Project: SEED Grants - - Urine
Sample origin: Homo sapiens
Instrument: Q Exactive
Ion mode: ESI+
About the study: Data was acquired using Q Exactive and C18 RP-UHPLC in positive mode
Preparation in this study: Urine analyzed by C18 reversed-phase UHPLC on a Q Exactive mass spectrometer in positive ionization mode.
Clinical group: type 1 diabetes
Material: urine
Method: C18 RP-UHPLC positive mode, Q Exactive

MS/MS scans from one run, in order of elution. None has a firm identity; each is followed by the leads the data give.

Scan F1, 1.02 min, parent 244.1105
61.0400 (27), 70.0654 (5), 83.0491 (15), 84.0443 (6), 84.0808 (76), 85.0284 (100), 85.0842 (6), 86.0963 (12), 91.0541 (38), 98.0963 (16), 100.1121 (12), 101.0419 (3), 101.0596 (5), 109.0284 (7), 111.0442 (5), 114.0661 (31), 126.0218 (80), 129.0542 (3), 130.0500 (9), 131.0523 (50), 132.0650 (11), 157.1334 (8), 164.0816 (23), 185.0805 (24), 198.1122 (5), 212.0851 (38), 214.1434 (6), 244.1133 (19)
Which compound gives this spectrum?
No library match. Tentative formulas, best first: C10H18N3O2S+ (86% of fragment height). Neutral losses: CH4O to 212.0851. Small ions: 157.1334 C8H17N2O+, 114.0661 C4H8N3O+, 111.0442 C6H7O2+, 109.0284 C6H5O2+, 100.1121 C6H14N+, 98.0963 C6H12N+, 91.0541 C7H7+, 86.0963 C5H12N+, 85.0284 C4H5O2+, 84.0808 C5H10N+, 84.0443 C4H6NO+, 83.0491 C5H7O+.

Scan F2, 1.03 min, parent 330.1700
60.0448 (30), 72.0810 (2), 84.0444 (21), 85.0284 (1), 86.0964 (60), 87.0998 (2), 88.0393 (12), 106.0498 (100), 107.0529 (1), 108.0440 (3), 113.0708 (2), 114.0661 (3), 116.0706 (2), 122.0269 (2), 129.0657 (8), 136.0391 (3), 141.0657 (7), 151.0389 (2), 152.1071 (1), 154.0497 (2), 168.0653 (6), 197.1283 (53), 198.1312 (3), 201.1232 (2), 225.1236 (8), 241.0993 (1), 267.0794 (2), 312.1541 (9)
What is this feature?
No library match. No formula scored well. Small ions: 141.0657 C6H9N2O2+, 129.0657 C5H9N2O2+, 106.0498 C3H8NO3+, 88.0393 C3H6NO2+, 86.0964 C5H12N+, 84.0444 C4H6NO+, 60.0448 C2H6NO+.

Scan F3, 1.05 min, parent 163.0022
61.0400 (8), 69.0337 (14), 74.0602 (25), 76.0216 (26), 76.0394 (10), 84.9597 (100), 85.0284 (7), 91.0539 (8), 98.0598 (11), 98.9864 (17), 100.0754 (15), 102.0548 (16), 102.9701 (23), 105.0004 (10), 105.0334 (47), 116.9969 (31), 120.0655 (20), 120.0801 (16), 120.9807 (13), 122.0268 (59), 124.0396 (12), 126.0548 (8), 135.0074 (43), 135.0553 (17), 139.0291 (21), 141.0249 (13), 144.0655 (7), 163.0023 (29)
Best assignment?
Reads as calcium adduct ion (CaC3H6N3ONa+).

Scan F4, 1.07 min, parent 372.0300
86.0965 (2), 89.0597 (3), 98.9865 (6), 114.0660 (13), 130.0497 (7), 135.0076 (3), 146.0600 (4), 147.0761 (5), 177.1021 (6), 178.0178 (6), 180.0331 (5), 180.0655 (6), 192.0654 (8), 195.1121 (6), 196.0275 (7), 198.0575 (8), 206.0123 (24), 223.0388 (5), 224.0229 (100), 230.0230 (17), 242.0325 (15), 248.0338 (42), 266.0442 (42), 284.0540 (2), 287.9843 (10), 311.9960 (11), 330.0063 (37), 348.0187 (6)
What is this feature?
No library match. No formula scored well. Small ions: 130.0497 C5H8NO3+, 114.0660 C4H8N3O+.

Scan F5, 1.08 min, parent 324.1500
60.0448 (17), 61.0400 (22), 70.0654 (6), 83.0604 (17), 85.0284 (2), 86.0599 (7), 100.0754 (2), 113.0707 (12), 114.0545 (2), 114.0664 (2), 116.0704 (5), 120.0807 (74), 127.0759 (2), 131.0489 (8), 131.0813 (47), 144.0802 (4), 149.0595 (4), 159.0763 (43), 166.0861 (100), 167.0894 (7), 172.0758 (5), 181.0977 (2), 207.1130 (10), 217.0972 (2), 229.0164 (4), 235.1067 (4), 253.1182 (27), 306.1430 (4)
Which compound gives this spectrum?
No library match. No formula scored well. Small ions: 159.0763 C6H11N2O3+, 131.0813 C5H11N2O2+, 120.0807 C8H10N+, 113.0707 C5H9N2O+, 86.0599 C4H8NO+, 83.0604 C4H7N2+, 70.0654 C4H8N+, 60.0448 C2H6NO+.

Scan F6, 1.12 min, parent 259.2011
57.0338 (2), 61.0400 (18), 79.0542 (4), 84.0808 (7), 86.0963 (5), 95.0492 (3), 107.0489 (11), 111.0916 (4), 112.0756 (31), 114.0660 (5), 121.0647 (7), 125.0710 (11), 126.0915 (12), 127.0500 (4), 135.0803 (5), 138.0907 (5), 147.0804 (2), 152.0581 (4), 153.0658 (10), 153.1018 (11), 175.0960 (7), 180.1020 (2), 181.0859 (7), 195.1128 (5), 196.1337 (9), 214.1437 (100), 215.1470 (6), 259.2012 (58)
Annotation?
C13H27N2O3+; most likely C13H26N2O3 as [M+H]+. No structure assigned. Likely class: Carboxylic acids and derivatives. This scan alone may not settle the call.
Fragment ions: m/z 79.0542 C6H7+; m/z 84.0808 C5H10N+; m/z 86.0963 C5H12N+; m/z 107.0489 C7H7O+; m/z 112.0756 C6H10NO+; m/z 121.0647 C8H9O+; m/z 125.0710 C6H9N2O+; m/z 126.0915 C7H12NO+; m/z 127.0500 C5H7N2O2+; m/z 135.0803 C9H11O+; m/z 138.0907 C8H12NO+; m/z 196.1337 C11H18NO2+; m/z 214.1437 C11H20NO3+; m/z 259.2012 precursor

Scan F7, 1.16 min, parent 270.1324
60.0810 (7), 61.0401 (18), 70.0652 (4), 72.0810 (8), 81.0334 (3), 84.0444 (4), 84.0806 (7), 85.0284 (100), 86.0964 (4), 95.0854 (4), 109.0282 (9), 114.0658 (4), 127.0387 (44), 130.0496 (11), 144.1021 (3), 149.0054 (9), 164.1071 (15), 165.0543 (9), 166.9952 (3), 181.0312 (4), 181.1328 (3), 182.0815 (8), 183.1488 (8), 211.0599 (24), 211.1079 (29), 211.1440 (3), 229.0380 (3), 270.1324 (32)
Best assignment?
C13H20NO5+; most likely C13H19NO5 as [M+H]+. No structure assigned.
Fragment ions: m/z 60.0810 C3H10N+; m/z 72.0810 C4H10N+; m/z 84.0444 C4H6NO+; m/z 84.0806 C5H10N+; m/z 85.0284 C4H5O2+; m/z 86.0964 C5H12N+; m/z 109.0282 C6H5O2+; m/z 127.0387 C6H7O3+; m/z 130.0496 C5H8NO3+; m/z 164.1071 C10H14NO+; m/z 165.0543 C9H9O3+; m/z 182.0815 C9H12NO3+; m/z 211.0599 C10H11O5+; m/z 270.1324 precursor

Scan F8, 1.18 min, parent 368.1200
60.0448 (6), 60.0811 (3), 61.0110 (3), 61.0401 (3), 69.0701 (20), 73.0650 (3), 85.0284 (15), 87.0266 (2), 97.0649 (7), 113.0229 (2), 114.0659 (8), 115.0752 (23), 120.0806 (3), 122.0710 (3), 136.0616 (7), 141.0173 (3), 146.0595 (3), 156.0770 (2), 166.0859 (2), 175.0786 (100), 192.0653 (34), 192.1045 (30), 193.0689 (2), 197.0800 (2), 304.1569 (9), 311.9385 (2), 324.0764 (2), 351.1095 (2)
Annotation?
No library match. No formula scored well. Small ions: 136.0616 C5H6N5+, 115.0752 C6H11O2+, 114.0659 C4H8N3O+, 97.0649 C6H9O+, 85.0284 C4H5O2+, 69.0701 C5H9+, 60.0448 C2H6NO+.

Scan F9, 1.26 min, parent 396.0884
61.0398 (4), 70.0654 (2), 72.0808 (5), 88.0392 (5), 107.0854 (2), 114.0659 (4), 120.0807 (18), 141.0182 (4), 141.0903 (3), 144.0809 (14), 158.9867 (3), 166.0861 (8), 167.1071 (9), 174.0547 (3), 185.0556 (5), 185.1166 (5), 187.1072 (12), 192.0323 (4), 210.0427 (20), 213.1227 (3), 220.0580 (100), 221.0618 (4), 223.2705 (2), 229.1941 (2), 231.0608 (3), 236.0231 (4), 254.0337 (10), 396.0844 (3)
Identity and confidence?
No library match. Tentative formulas, best first: C13H22N3O7S2+ (97% of fragment height). Neutral losses: C6H8O6 to 220.0580. Small ions: 167.1071 C10H15O2+, 144.0809 C10H10N+, 120.0807 C8H10N+, 88.0392 C3H6NO2+, 72.0808 C4H10N+.

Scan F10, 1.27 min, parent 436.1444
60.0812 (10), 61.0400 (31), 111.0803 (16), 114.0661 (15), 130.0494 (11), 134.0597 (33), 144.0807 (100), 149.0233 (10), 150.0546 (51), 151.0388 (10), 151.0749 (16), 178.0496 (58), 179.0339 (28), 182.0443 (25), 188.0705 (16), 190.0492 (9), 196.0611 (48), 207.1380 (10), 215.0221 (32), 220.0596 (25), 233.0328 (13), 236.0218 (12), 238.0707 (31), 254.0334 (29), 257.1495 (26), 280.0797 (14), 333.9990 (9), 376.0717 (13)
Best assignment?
C17H26NO12+; most likely C17H25NO12 as [M+H]+. No structure assigned. This scan alone may not settle the call.
Fragment ions: m/z 60.0812 C3H10N+; m/z 111.0803 C7H11O+; m/z 130.0494 C5H8NO3+; m/z 134.0597 C8H8NO+; m/z 144.0807 C10H10N+; m/z 149.0233 C8H5O3+; m/z 150.0546 C8H8NO2+; m/z 151.0388 C8H7O3+; m/z 151.0749 C9H11O2+; m/z 178.0496 C9H8NO3+; m/z 179.0339 C9H7O4+; m/z 182.0443 C8H8NO4+; m/z 188.0705 C11H10NO2+; m/z 190.0492 C10H8NO3+; m/z 196.0611 C9H10NO4+; m/z 207.1380 C13H19O2+; m/z 220.0596 C11H10NO4+; m/z 233.0328 C11H7NO5+•; m/z 238.0707 C11H12NO5+
Ranked candidates for C17H25NO12 [M+H]+: CC(=O)NC1C(O)CC(O)(C(=O)O)OC1C(OC(C)=O)C(COC(C)=O)OC(C)=O (0.22); CC(=O)NC1C(OC(C)=O)CC(O)(C(=O)O)OC1C(OC(C)=O)C(O)COC(C)=O (0.13); CC(=O)NC1C(OC(C)=O)CC(O)(C(=O)O)OC1C(O)C(COC(C)=O)OC(C)=O (0.03); something else (0.62)

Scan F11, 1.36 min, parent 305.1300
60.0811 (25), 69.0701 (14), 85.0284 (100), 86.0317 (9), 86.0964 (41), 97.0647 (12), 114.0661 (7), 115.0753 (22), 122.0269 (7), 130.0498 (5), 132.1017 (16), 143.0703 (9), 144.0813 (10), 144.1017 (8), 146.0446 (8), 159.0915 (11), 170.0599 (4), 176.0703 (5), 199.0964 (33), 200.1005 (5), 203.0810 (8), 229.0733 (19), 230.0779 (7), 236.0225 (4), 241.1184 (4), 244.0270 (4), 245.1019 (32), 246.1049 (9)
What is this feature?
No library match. No formula scored well. Small ions: 159.0915 C10H11N2+, 144.0813 C10H10N+, 132.1017 C6H14NO2+, 115.0753 C6H11O2+, 97.0647 C6H9O+, 86.0964 C5H12N+, 85.0284 C4H5O2+, 69.0701 C5H9+, 60.0811 C3H10N+.

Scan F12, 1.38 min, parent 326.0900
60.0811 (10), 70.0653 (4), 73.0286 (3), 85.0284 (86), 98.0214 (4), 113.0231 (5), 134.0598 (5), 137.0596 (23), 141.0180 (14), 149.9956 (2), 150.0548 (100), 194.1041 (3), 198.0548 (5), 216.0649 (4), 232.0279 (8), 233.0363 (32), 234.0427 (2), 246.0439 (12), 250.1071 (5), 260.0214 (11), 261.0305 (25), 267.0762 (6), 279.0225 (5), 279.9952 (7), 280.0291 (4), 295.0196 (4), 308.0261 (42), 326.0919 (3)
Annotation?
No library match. No formula scored well. Small ions: 113.0231 C5H5O3+, 85.0284 C4H5O2+, 60.0811 C3H10N+.

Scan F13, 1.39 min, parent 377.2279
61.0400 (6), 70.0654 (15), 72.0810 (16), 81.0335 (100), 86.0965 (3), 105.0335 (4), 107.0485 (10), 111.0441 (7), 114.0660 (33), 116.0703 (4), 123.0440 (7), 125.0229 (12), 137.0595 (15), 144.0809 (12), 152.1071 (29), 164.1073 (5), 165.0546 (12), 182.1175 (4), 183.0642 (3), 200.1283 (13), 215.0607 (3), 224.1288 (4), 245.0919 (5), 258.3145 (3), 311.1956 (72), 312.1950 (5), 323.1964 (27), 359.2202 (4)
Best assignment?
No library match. No formula scored well. Neutral losses: 3 H2O to 323.1964. Small ions: 164.1073 C10H14NO+, 152.1071 C9H14NO+, 144.0809 C10H10N+, 123.0440 C7H7O2+, 114.0660 C4H8N3O+, 111.0441 C6H7O2+, 81.0335 C5H5O+, 72.0810 C4H10N+, 70.0654 C4H8N+.

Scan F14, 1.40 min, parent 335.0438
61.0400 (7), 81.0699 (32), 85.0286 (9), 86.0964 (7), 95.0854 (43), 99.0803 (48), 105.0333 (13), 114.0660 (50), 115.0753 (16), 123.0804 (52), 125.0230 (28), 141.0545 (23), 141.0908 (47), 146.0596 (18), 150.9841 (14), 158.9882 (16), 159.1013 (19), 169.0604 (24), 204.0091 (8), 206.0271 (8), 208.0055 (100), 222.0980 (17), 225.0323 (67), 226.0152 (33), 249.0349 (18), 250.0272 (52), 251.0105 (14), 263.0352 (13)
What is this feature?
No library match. No formula scored well. Small ions: 169.0604 C7H9N2O3+, 141.0545 C7H9O3+, 123.0804 C8H11O+, 115.0753 C6H11O2+, 114.0660 C4H8N3O+, 99.0803 C6H11O+, 95.0854 C7H11+, 86.0964 C5H12N+, 85.0286 C4H5O2+, 81.0699 C6H9+.

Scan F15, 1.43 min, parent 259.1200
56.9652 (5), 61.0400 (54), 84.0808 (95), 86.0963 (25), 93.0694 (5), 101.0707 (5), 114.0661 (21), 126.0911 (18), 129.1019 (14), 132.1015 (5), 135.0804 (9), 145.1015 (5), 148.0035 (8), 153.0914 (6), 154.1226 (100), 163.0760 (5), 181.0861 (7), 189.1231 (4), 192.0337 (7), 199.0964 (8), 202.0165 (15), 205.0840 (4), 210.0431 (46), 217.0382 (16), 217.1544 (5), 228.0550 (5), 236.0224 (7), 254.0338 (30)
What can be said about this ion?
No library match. No formula scored well. Small ions: 154.1226 C9H16NO+, 153.0914 C9H13O2+, 135.0804 C9H11O+, 114.0661 C4H8N3O+, 93.0694 C7H9+, 86.0963 C5H12N+, 84.0808 C5H10N+.

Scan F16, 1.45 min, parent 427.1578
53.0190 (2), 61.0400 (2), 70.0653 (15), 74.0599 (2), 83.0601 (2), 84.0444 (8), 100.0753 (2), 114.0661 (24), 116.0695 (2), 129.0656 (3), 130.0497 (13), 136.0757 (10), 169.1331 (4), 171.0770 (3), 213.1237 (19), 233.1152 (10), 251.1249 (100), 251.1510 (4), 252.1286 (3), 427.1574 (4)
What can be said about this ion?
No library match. Tentative formulas, best first: C17H19N10O4+ (98% of fragment height). Neutral losses: C6H8O6 to 251.1249. Small ions: 136.0757 C8H10NO+, 130.0497 C5H8NO3+, 114.0661 C4H8N3O+, 84.0444 C4H6NO+, 70.0653 C4H8N+.

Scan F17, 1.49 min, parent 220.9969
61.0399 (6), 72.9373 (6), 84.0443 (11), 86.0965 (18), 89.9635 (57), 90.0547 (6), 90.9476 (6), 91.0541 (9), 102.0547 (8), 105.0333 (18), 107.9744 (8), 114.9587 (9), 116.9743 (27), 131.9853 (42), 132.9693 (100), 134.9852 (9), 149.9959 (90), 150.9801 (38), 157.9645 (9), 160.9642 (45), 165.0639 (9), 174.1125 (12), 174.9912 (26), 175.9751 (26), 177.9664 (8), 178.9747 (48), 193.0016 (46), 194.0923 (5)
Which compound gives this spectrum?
Likely inorganic or metal-containing ion.

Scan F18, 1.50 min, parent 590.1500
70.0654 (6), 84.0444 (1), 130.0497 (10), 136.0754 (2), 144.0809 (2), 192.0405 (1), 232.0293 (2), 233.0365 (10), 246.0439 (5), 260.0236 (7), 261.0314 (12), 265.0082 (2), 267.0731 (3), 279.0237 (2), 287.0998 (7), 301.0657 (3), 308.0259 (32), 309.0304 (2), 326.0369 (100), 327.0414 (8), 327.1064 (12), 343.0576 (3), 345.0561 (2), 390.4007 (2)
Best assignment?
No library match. No formula scored well. Small ions: 130.0497 C5H8NO3+, 70.0654 C4H8N+.

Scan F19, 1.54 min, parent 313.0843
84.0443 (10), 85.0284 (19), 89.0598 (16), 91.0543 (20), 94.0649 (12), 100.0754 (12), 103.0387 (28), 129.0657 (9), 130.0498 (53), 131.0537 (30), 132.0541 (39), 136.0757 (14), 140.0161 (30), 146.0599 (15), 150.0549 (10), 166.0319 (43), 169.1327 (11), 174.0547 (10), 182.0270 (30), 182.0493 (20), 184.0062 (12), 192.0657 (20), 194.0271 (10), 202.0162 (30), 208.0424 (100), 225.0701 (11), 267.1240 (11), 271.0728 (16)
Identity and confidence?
[M+H]+ of C13H16N2O5S; best candidate, uncertain: Acetaminophen mercapturate, CC(=O)Nc1ccc(O)c(SCC(NC(C)=O)C(=O)O)c1. Likely class: Carboxylic acids and derivatives.
Fragment ions: m/z 84.0443 C4H6NO+; m/z 85.0284 C4H5O2+; m/z 89.0598 C4H9O2+; m/z 91.0543 C7H7+; m/z 94.0649 C6H8N+; m/z 100.0754 C5H10NO+; m/z 103.0387 C4H7O3+; m/z 129.0657 C5H9N2O2+; m/z 130.0498 C5H8NO3+; m/z 136.0757 C8H10NO+; m/z 140.0161 C6H6NOS+; m/z 146.0599 C9H8NO+; m/z 150.0549 C8H8NO2+; m/z 166.0319 C8H8NOS+; m/z 174.0547 C10H8NO2+; m/z 182.0270 C8H8NO2S+; m/z 184.0062 C7H6NO3S+; m/z 192.0657 C10H10NO3+; m/z 194.0271 C9H8NO2S+; m/z 202.0162 C7H8NO4S+; m/z 208.0424 C10H10NO2S+; m/z 225.0701 C10H13N2O2S+
Ranked candidates for C13H16N2O5S [M+H]+: Acetaminophen mercapturate, CC(=O)Nc1ccc(O)c(SCC(NC(C)=O)C(=O)O)c1 (0.68); something else (0.32)
